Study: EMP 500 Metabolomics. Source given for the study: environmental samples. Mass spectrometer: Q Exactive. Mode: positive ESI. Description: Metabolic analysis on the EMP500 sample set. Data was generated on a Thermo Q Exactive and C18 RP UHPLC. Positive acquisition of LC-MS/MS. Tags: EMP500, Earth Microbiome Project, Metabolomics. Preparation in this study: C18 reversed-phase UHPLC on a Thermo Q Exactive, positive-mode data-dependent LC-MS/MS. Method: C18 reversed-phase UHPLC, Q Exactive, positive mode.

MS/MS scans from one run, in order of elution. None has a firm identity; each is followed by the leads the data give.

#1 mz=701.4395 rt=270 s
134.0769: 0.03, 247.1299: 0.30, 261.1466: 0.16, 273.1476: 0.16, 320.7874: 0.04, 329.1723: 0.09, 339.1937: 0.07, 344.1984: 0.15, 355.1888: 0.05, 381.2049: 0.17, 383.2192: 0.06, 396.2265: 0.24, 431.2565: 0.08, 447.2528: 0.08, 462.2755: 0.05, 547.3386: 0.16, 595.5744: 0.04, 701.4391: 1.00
Ranked ion formulas (unconfirmed): C43H56F3N4O+ (score 0.37, explains 92%).

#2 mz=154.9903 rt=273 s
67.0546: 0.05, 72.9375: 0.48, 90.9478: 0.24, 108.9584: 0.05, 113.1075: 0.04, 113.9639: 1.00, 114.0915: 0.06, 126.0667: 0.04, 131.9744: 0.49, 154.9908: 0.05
Reads as inorganic or metal-containing ion.

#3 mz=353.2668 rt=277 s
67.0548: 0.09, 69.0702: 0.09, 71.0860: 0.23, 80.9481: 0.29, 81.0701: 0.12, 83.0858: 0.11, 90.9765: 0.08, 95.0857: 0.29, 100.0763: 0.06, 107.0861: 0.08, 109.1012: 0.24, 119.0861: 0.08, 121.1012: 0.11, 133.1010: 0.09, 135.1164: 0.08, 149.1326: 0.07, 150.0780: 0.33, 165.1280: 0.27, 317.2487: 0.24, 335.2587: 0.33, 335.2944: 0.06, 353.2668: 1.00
Ion C21H37O4+, likely [M+H]+ of C21H36O4; structure open. A better scan would help confirm this.
Annotated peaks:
- 353.2668: C21H37O4+ (precursor)
- 335.2587: C21H35O3+ (H2O lost)
- 317.2487: C21H33O2+ (2 H2O lost)
- 165.1280: C11H17O+
- 149.1326: C11H17+
- 135.1164: C10H15+
- 133.1010: C10H13+
- 121.1012: C9H13+
- 119.0861: C9H11+
- 109.1012: C8H13+
- 107.0861: C8H11+
- 95.0857: C7H11+
- 83.0858: C6H11+
- 81.0701: C6H9+
- 71.0860: C5H11+
- 69.0702: C5H9+
- 67.0548: C5H7+

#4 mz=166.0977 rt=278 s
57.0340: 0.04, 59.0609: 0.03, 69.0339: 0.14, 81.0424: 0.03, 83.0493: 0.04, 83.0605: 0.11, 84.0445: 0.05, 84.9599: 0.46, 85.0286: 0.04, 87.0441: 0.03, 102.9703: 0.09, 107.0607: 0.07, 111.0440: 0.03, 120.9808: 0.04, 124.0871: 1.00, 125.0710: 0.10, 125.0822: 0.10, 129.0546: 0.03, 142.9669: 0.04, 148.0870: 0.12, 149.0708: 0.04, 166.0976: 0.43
Ion C8H12N3O+, likely [M+H]+ of C8H11N3O; structure open.
Annotated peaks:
- 166.0976: C8H12N3O+ (precursor)
- 149.0708: C8H9N2O+ (NH3 lost)
- 148.0870: C8H10N3+ (H2O lost)
- 125.0710: C6H9N2O+ (C2H3N lost)
- 124.0871: C6H10N3+ (C2H2O lost)
- 107.0607: C6H7N2+ (C2H5NO lost)
- 84.0445: C4H6NO+ (C4H6N2 lost)
- 83.0605: C4H7N2+ (C4H5NO lost)
- 69.0339: C4H5O+ (C4H7N3 lost)
- 57.0340: C3H5O+

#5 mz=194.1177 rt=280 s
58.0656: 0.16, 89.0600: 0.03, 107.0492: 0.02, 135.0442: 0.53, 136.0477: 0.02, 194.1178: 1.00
Ion C11H16NO2+, likely [M]+ of C11H16NO2; structure open.
Annotated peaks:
- 194.1178: C11H16NO2+ (precursor)
- 135.0442: C8H7O2+ (C3H9N lost)
- 107.0492: C7H7O+ (C4H9NO lost)
- 58.0656: C3H8N+
Ranked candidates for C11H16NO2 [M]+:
- 0.57 (4-carboxyphenyl)methyl-trimethylazanium, C[N+](C)(C)Cc1ccc(C(=O)O)cc1
- 0.06 (3-carboxyphenyl)methyl-trimethylazanium, C[N+](C)(C)Cc1cccc(C(=O)O)c1
- 0.37 none of these

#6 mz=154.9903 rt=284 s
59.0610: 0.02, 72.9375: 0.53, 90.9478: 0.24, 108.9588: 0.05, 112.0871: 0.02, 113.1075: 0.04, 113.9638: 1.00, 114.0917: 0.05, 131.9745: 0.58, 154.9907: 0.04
Reads as inorganic or metal-containing ion.

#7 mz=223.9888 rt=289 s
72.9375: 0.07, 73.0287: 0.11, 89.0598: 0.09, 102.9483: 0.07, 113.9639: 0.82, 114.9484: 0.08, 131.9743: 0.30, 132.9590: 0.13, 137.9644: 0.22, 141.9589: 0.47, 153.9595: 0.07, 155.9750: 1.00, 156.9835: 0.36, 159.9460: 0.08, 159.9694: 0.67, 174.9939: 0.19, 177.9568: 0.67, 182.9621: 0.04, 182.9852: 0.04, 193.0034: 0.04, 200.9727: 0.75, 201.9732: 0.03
Reads as inorganic or metal-containing ion.

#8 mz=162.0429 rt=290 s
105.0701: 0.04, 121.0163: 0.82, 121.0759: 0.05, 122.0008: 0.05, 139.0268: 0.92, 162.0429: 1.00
Reads as calcium adduct ion (CaC2H10N4O2+).

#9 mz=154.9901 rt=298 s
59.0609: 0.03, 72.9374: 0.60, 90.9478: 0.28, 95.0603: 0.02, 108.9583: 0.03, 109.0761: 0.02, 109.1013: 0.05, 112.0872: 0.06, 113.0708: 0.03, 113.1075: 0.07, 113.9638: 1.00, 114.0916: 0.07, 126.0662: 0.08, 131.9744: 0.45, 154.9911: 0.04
Reads as inorganic or metal-containing ion.

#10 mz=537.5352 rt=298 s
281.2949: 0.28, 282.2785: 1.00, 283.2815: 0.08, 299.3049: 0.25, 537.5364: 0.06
[M+H]+ of C34H68N2O2; a weak lead is N-[2-(hexadecanoylamino)ethyl]hexadecanamide, CCCCCCCCCCCCCCCC(=O)NCCNC(=O)CCCCCCCCCCCCCCC or something close to it. Likely class: Fatty Acyls.
Annotated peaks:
- 537.5364: C34H69N2O2+ (precursor)
- 299.3049: C18H39N2O+
- 282.2785: C18H36NO+
- 281.2949: C18H37N2+
Ranked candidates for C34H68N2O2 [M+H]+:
- 0.68 N-[2-(hexadecanoylamino)ethyl]hexadecanamide, CCCCCCCCCCCCCCCC(=O)NCCNC(=O)CCCCCCCCCCCCCCC
- 0.32 none of these

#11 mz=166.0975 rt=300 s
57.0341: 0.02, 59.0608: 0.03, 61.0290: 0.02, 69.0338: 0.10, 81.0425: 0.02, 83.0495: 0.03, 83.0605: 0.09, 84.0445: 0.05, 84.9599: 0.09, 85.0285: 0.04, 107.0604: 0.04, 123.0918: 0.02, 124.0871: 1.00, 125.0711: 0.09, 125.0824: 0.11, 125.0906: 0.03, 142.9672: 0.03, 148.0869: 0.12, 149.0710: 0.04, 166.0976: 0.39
Ion C8H12N3O+, likely [M+H]+ of C8H11N3O; structure open.
Annotated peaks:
- 166.0976: C8H12N3O+ (precursor)
- 148.0869: C8H10N3+ (H2O lost)
- 125.0711: C6H9N2O+ (C2H3N lost)
- 124.0871: C6H10N3+ (C2H2O lost)
- 107.0604: C6H7N2+ (C2H5NO lost)
- 84.0445: C4H6NO+ (C4H6N2 lost)
- 83.0605: C4H7N2+ (C4H5NO lost)
- 69.0338: C4H5O+ (C4H7N3 lost)
Ranked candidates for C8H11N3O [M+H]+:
- 0.09 N-(2,5-dimethylpyrimidin-4-yl)acetamide, CC(=O)Nc1nc(C)ncc1C (in silico)
- 0.04 CC(=O)Nc1cnc(C)nc1C (in silico)
- 0.04 CC(=O)Nc1nc(C)cnc1C (in silico)
- 0.83 none of these

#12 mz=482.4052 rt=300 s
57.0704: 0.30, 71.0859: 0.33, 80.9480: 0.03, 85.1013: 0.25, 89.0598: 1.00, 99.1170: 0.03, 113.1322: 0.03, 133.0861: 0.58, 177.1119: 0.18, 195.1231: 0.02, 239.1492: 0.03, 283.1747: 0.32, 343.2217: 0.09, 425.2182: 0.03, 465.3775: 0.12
Ion C25H56NO7+, likely [M+NH4]+ of C25H52O7; structure open. Likely class: Organooxygen compounds.
Annotated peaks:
- 465.3775: C25H53O7+ (NH3 lost)
- 283.1747: C12H27O7+
- 85.1013: C6H13+
- 71.0859: C5H11+
- 57.0704: C4H9+
Ranked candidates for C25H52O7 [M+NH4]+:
- 0.28 CCCCCCCCCCCCCOCCOCCOCCOCCOCCOCCO
- 0.06 CCCCCCCCCCCC(C)OCCOCCOCCOCCOCCOCCO (in silico)
- 0.66 none of these

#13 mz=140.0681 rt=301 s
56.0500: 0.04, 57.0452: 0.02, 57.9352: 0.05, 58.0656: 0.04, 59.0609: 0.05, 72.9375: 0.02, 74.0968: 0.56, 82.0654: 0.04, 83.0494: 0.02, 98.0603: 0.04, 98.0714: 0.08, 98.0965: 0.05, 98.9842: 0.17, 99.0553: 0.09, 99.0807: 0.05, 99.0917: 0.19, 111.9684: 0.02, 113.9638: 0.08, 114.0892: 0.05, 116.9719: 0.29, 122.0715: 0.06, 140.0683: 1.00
Low-mass fragments fit 99.0553 C4H7N2O+, 58.0656 C3H8N+, 56.0500 C3H6N+.

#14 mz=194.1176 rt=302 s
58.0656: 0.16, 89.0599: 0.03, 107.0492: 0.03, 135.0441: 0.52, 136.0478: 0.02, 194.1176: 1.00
Ion C11H16NO2+, likely [M]+ of C11H16NO2; structure open.
Annotated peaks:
- 194.1176: C11H16NO2+ (precursor)
- 135.0441: C8H7O2+ (C3H9N lost)
- 107.0492: C7H7O+ (C4H9NO lost)
- 58.0656: C3H8N+
Ranked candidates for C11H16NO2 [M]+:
- 0.57 (4-carboxyphenyl)methyl-trimethylazanium, C[N+](C)(C)Cc1ccc(C(=O)O)cc1
- 0.06 (3-carboxyphenyl)methyl-trimethylazanium, C[N+](C)(C)Cc1cccc(C(=O)O)c1
- 0.37 none of these

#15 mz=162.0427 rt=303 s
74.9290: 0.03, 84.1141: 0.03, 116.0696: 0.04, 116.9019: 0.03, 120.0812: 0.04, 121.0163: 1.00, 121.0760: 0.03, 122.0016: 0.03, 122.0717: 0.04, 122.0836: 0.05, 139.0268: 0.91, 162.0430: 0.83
Reads as calcium adduct ion (CaC2H10N4O2+).

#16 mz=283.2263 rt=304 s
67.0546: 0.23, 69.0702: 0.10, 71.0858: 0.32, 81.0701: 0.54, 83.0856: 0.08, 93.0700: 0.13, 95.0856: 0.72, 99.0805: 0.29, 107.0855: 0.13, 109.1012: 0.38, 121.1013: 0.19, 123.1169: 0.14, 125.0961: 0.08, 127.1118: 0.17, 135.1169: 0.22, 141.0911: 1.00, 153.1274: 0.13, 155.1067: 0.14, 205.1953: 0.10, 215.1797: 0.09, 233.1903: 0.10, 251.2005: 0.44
A weak lead: FA 16:2;O methyl ester, C17H30O3, [M+H]+.
Annotated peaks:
- 251.2005: C16H27O2+ (CH4O lost)
- 233.1903: C16H25O+ (CH6O2 lost)
- 215.1797: C16H23+ (CH8O3 lost)
- 205.1953: C15H25+ (C2H6O3 lost)
- 155.1067: C9H15O2+
- 153.1274: C10H17O+
- 141.0911: C8H13O2+
- 135.1169: C10H15+
- 127.1118: C8H15O+
- 125.0961: C8H13O+
- 123.1169: C9H15+
- 121.1013: C9H13+
- 109.1012: C8H13+
- 107.0855: C8H11+
- 99.0805: C6H11O+
- 95.0856: C7H11+
- 93.0700: C7H9+
- 83.0856: C6H11+
- 81.0701: C6H9+
- 71.0858: C5H11+
- 69.0702: C5H9+
- 67.0546: C5H7+

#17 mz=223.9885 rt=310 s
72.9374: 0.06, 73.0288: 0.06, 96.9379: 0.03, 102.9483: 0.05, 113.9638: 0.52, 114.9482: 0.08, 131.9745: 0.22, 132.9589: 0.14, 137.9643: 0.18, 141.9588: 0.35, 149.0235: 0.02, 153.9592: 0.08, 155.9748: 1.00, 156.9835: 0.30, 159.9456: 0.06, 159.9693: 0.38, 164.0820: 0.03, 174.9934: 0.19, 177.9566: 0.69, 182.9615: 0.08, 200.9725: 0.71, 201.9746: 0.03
Reads as inorganic or metal-containing ion.

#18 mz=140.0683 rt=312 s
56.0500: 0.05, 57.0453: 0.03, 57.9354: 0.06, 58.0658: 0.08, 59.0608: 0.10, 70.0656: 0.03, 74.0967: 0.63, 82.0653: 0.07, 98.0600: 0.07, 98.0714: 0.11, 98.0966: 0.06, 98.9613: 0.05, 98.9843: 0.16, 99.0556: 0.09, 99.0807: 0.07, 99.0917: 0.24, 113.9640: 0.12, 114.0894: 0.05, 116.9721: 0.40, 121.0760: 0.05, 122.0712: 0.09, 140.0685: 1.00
Low-mass fragments fit 99.0556 C4H7N2O+, 59.0608 C2H7N2+, 58.0658 C3H8N+, 56.0500 C3H6N+.

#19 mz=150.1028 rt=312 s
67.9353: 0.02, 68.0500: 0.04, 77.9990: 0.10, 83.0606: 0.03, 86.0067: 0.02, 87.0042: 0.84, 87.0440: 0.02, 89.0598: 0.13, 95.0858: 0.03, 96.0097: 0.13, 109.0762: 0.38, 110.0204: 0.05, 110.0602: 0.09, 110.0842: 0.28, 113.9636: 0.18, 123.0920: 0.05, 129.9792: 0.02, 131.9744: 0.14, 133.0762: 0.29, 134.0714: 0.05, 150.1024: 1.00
Composition C8H12N3+; not identified further. A better scan would help confirm this.

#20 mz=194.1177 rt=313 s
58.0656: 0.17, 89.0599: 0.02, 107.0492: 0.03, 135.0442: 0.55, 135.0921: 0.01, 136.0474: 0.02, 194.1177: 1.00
Ion C11H16NO2+, likely [M]+ of C11H16NO2; structure open.
Annotated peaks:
- 194.1177: C11H16NO2+ (precursor)
- 135.0442: C8H7O2+ (C3H9N lost)
- 107.0492: C7H7O+ (C4H9NO lost)
- 58.0656: C3H8N+
Ranked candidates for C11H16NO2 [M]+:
- 0.57 (4-carboxyphenyl)methyl-trimethylazanium, C[N+](C)(C)Cc1ccc(C(=O)O)cc1
- 0.06 (3-carboxyphenyl)methyl-trimethylazanium, C[N+](C)(C)Cc1cccc(C(=O)O)c1
- 0.37 none of these

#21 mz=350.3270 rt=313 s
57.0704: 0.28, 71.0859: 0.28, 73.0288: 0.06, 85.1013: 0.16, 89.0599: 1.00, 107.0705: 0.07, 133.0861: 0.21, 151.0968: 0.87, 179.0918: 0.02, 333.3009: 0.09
[M+NH4]+ of C19H40O4; a weak lead is 2-[2-(2-tridecoxyethoxy)ethoxy]ethanol, CCCCCCCCCCCCCOCCOCCOCCO or something close to it. Likely class: Organooxygen compounds.
Annotated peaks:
- 333.3009: C19H41O4+ (NH3 lost)
- 151.0968: C6H15O4+
- 107.0705: C4H11O3+
- 85.1013: C6H13+
- 73.0288: C3H5O2+
- 71.0859: C5H11+
- 57.0704: C4H9+
Ranked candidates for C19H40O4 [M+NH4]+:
- 0.58 2-[2-(2-tridecoxyethoxy)ethoxy]ethanol, CCCCCCCCCCCCCOCCOCCOCCO
- 0.07 2-[2-[2-(11-methyldodecoxy)ethoxy]ethoxy]ethanol, CC(C)CCCCCCCCCCOCCOCCOCCO
- 0.35 none of these

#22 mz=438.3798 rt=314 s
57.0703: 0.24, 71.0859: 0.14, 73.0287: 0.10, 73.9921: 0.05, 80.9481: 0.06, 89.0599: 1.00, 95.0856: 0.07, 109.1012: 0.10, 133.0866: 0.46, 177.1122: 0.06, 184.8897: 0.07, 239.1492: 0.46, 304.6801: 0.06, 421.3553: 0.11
Ion C23H52NO6+, likely [M+NH4]+ of C23H48O6; structure open. Likely class: Organooxygen compounds.
Annotated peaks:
- 421.3553: C23H49O6+ (NH3 lost)
- 239.1492: C10H23O6+
- 109.1012: C8H13+
- 95.0856: C7H11+
- 73.0287: C3H5O2+
- 71.0859: C5H11+
- 57.0703: C4H9+
Ranked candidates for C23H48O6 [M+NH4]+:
- 0.13 2-[2-[2-[2-(2-tridecoxyethoxy)ethoxy]ethoxy]ethoxy]ethanol, CCCCCCCCCCCCCOCCOCCOCCOCCOCCO
- 0.08 CCCCCCCCCCCC(C)OCCOCCOCCOCCOCCO (in silico)
- 0.03 CCCCCCCC(CCCCC)OCCOCCOCCOCCOCCO
- 0.76 none of these
